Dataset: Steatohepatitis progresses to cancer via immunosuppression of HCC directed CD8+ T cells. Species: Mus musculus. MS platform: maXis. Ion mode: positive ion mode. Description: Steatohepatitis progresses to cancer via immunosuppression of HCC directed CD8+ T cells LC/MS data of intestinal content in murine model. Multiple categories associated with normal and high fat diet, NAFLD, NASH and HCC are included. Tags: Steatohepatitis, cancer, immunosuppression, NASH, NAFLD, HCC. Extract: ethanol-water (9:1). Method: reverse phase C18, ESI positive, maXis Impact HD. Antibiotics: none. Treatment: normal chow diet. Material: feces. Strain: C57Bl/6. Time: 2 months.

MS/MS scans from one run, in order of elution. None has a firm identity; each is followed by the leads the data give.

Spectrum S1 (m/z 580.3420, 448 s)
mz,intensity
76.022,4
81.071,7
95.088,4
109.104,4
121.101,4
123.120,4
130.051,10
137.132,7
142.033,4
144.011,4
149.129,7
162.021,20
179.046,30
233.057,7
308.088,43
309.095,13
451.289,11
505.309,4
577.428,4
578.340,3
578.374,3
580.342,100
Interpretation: Tentative composition C30H50N3O6S+. (p = 0.59).
Ranked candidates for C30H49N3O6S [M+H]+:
  CC(C)=CCCC(C)=CCCC(C)=CCCC(C)=CCNC(CCC(=O)NC(CS)C(=O)NCC(=O)O)C(=O)O 0.20
  CC(C)=CCCC(C)=CCCC(C)=CCCC(C)=CCSCC(NC(=O)CCC(N)C(=O)O)C(=O)NCC(=O)O 0.20
  none of these 0.60
Annotated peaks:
  76.022: C2H6NS+
  81.071: C6H9+
  121.101: C9H13+
  130.051: C5H8NO3+
  137.132: C10H17+
  144.011: C5H6NO2S+
  149.129: C6H17N2O2+
  162.021: C5H8NO3S+
  309.095: C19H17O2S+
  505.309: C28H45N2O4S+ (loss of C2H5NO2)
  580.342: C30H50N3O6S+ (precursor)

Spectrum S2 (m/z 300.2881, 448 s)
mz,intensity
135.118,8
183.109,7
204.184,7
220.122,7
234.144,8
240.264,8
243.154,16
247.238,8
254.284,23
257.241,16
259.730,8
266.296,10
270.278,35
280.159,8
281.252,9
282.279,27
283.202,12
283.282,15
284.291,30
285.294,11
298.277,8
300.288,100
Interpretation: Ion formula C18H38NO2+; adduct and structure open. May be an in-source fragment.

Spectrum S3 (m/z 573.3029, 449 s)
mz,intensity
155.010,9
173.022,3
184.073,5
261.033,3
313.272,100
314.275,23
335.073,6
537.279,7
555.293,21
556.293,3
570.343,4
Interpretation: Likely the lipid LPI 16:0 (C25H49O12P, [M+H]+). (p = 0.85).
Annotated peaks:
  155.010: C3H8O5P+
  313.272: C19H37O3+
  335.073: C9H20O11P+
  537.279: C25H46O10P+ (loss of 2 H2O)
  555.293: C25H48O11P+ (loss of H2O)

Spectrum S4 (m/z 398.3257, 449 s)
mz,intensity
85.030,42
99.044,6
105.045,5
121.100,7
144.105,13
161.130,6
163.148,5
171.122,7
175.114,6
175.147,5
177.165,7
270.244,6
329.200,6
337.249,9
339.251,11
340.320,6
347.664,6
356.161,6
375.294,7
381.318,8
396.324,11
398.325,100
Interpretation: Tentative composition C23H44NO4+.

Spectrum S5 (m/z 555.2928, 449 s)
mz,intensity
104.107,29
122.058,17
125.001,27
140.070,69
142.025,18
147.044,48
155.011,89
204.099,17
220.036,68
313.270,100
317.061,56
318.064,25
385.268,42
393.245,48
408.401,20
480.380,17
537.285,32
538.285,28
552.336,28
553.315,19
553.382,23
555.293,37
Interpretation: Tentative composition C25H48O11P+. This ion alone may not settle the call. (p = 0.57).
Annotated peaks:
  147.044: C9H7O2+
  313.270: C19H37O3+
  317.061: C9H18O10P+
  385.268: C18H42O6P+
  393.245: C19H37O8+
  537.285: C25H46O10P+ (loss of H2O)
  555.293: C25H48O11P+ (precursor)

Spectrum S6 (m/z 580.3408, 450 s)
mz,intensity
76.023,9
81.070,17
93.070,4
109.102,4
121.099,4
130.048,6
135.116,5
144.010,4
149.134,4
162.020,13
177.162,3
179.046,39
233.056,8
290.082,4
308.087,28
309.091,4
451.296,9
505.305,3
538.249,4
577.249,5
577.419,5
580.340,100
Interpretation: [M+H]+ of C30H49N3O6S; a weak lead is CC(C)=CCCC(C)=CCCC(C)=CCCC(C)=CCSCC(NC(=O)CCC(N)C(=O)O)C(=O)NCC(=O)O or something close to it. (p = 0.60).
Ranked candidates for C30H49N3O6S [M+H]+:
  CC(C)=CCCC(C)=CCCC(C)=CCCC(C)=CCSCC(NC(=O)CCC(N)C(=O)O)C(=O)NCC(=O)O 0.60
  CC(C)=CCCC(C)=CCCC(C)=CCCC(C)=CCNC(CCC(=O)NC(CS)C(=O)NCC(=O)O)C(=O)O 0.09
  none of these 0.31
Annotated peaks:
  76.023: C2H6NS+
  81.070: C6H9+
  93.070: C7H9+
  109.102: C8H13+
  121.099: C9H13+
  130.048: C5H8NO3+
  135.116: C10H15+
  144.010: C5H6NO2S+
  162.020: C5H8NO3S+
  177.162: C13H21+
  451.296: C25H43N2O3S+
  505.305: C28H45N2O4S+ (loss of C2H5NO2)
  580.340: C30H50N3O6S+ (precursor)

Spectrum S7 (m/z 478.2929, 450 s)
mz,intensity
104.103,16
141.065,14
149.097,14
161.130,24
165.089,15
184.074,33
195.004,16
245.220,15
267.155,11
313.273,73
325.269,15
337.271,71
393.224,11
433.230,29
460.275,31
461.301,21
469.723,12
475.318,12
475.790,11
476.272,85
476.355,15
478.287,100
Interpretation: Tentative composition C23H45NO7P+. (p = 0.58).
Annotated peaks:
  141.065: C4H14O3P+
  149.097: C10H13O+
  165.089: C10H13O2+
  195.004: C5H8O6P+
  313.273: C19H37O3+
  325.269: C20H37O3+
  337.271: C21H37O3+
  433.230: C21H38O7P+ (loss of C2H7N)
  460.275: C23H43NO6P+ (loss of H2O)
  478.287: C23H45NO7P+ (precursor)

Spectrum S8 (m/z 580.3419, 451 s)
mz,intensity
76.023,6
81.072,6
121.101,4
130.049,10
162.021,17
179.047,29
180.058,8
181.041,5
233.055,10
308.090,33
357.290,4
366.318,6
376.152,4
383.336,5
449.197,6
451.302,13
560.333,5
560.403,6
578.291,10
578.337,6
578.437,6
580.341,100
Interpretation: Likely formula C30H49N3O6S ([M+H]+, ion C30H50N3O6S+). (p = 0.75).
Ranked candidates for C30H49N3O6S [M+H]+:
  CC(C)=CCCC(C)=CCCC(C)=CCCC(C)=CCSCC(NC(=O)CCC(N)C(=O)O)C(=O)NCC(=O)O 0.38
  CC(C)=CCCC(C)=CCCC(C)=CCCC(C)=CCNC(CCC(=O)NC(CS)C(=O)NCC(=O)O)C(=O)O 0.22
  none of these 0.40
Annotated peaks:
  121.101: C9H13+
  130.049: C5H8NO3+
  162.021: C5H8NO3S+
  180.058: C8H10N3S+
  181.041: C8H9N2OS+
  233.055: C11H9N2O4+
  366.318: C23H44NS+
  449.197: C24H33O6S+
  580.341: C30H50N3O6S+ (precursor)

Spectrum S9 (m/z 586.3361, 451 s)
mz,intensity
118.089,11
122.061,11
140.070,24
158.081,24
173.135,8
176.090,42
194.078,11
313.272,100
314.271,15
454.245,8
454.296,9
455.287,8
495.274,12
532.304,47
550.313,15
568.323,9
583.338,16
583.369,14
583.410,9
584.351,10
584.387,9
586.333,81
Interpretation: Likely formula C26H52NO11P ([M+H]+, ion C26H53NO11P+). A better scan would help confirm this. (p = 0.74).
Annotated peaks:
  122.061: C7H8NO+
  140.070: C7H10NO2+
  158.081: C7H12NO3+
  176.090: C7H14NO4+
  313.272: C19H37O3+
  454.245: C23H36NO8+
  532.304: C26H47NO8P+ (loss of 3 H2O)
  550.313: C26H49NO9P+ (loss of 2 H2O)
  568.323: C26H51NO10P+ (loss of H2O)
  586.333: C26H53NO11P+ (precursor)

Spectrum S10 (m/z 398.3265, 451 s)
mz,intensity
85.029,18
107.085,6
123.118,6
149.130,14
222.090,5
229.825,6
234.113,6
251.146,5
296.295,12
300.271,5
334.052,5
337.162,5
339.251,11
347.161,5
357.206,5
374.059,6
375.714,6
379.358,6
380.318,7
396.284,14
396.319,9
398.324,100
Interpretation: Tentative composition C23H44NO4+.

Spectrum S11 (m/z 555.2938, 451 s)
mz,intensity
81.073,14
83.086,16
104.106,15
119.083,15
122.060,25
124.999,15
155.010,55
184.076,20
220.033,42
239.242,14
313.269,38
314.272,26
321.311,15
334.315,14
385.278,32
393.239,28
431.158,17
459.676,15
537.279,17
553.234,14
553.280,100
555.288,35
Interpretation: Precursor loses H2O to 537.279, C6H10O5 to 393.239. Low-mass fragments fit 104.106 C5H14NO+, 83.086 C6H11+. Commonly read as 104.106 (choline), though other structures fit.

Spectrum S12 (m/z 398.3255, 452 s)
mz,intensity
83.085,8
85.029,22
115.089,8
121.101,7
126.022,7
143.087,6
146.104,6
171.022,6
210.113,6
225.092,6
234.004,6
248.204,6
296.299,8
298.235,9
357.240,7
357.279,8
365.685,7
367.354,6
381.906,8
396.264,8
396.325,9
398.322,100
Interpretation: Ion formula C23H44NO4+; adduct and structure open. A better scan would help confirm this.

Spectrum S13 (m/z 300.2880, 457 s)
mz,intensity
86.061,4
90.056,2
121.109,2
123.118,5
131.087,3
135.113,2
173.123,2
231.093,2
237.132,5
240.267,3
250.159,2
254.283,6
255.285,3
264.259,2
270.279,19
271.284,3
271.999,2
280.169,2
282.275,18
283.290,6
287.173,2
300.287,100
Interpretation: Likely formula C18H37NO2 ([M+H]+, ion C18H38NO2+). (p = 0.76).
Annotated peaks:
  86.061: C4H8NO+
  90.056: C3H8NO2+
  240.267: C16H34N+ (loss of C2H4O2)
  254.283: C17H36N+ (loss of CH2O2)
  270.279: C17H36NO+ (loss of CH2O)
  282.275: C18H36NO+ (loss of H2O)
  300.287: C18H38NO2+ (precursor)

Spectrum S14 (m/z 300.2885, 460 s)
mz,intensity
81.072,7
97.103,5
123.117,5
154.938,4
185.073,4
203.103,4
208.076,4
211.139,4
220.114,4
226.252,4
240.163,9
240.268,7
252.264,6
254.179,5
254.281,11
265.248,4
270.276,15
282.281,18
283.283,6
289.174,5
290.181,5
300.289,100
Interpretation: Ion formula C18H38NO2+; adduct and structure open.

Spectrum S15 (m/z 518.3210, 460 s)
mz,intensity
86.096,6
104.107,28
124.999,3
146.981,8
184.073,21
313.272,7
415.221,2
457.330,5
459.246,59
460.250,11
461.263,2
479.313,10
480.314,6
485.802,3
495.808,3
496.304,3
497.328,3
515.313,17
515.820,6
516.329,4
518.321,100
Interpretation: A weak lead: LPC 16:0, C24H50NO7P, [M+Na]+. (p = 0.64).
Annotated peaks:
  86.096: C5H12N+
  104.107: C5H14NO+
  146.981: C2H5NaO4P+
  313.272: C19H37O3+
  459.246: C21H41NaO7P+ (loss of C3H9N)
  461.263: C21H43NaO7P+ (loss of C3H7N)
  518.321: C24H50NNaO7P+ (precursor)

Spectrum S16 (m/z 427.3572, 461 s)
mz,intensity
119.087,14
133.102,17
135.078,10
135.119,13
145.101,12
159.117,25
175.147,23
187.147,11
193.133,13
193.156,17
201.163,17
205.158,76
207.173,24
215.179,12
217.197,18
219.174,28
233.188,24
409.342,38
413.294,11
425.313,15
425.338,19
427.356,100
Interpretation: Likely formula C29H46O2 ([M+H]+, ion C29H47O2+). (p = 0.78).
Annotated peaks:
  119.087: C9H11+
  133.102: C10H13+
  135.078: C9H11O+
  145.101: C11H13+
  159.117: C12H15+
  175.147: C13H19+
  187.147: C14H19+
  193.156: C13H21O+
  201.163: C15H21+
  205.158: C14H21O+
  207.173: C14H23O+
  215.179: C16H23+
  219.174: C15H23O+
  233.188: C16H25O+
  409.342: C29H45O+ (loss of H2O)
  427.356: C29H47O2+ (precursor)

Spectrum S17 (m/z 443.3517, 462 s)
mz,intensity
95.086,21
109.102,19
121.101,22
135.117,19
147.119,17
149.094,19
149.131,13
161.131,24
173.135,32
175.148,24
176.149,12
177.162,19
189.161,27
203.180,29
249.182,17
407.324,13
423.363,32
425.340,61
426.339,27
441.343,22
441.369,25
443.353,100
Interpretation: Tentative composition C29H47O3+. Likely class: Steroids and steroid derivatives. (p = 0.87).
Annotated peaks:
  95.086: C7H11+
  109.102: C8H13+
  121.101: C9H13+
  135.117: C10H15+
  149.094: C10H13O+
  149.131: C11H17+
  161.131: C12H17+
  175.148: C13H19+
  177.162: C13H21+
  189.161: C14H21+
  203.180: C15H23+
  249.182: C16H25O2+
  425.340: C29H45O2+ (loss of H2O)
  443.353: C29H47O3+ (precursor)

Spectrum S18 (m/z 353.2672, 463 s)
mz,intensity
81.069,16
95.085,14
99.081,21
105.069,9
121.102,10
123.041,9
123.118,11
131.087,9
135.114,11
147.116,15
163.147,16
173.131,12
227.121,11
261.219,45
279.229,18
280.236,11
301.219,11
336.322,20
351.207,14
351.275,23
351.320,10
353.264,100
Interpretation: Tentative composition C21H37O4+. (p = 0.83).
Annotated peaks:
  81.069: C6H9+
  95.085: C7H11+
  99.081: C6H11O+
  105.069: C8H9+
  121.102: C9H13+
  135.114: C10H15+
  147.116: C11H15+
  163.147: C12H19+
  173.131: C13H17+
  261.219: C18H29O+ (loss of C3H8O3)
  279.229: C18H31O2+ (loss of C3H6O2)
  353.264: C21H37O4+ (precursor)

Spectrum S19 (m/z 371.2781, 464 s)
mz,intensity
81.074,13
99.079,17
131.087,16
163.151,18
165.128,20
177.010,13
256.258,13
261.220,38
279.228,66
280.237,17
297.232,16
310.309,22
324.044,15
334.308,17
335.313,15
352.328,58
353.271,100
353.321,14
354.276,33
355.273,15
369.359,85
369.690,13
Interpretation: Ion formula C21H39O5+; adduct and structure open. A better scan would help confirm this.

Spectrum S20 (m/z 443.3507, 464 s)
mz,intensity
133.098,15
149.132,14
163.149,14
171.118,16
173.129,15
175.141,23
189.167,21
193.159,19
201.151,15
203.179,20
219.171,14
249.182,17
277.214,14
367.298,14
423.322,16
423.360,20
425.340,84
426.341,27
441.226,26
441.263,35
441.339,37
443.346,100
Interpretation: Ion formula C29H47O3+; adduct and structure open.

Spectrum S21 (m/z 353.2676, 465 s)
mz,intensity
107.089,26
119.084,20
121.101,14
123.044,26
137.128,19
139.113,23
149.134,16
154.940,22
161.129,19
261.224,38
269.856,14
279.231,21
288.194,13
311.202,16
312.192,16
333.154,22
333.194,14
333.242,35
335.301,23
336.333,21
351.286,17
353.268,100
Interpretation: Tentative composition C21H37O4+. A better scan would help confirm this. Much of the strong signal is not assigned to this ion.

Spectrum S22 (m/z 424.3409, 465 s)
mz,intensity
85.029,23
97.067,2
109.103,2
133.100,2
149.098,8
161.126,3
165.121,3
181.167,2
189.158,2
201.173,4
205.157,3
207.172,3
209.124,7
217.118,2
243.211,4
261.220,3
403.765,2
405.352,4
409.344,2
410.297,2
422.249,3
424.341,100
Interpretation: Tentative composition C25H46NO4+.
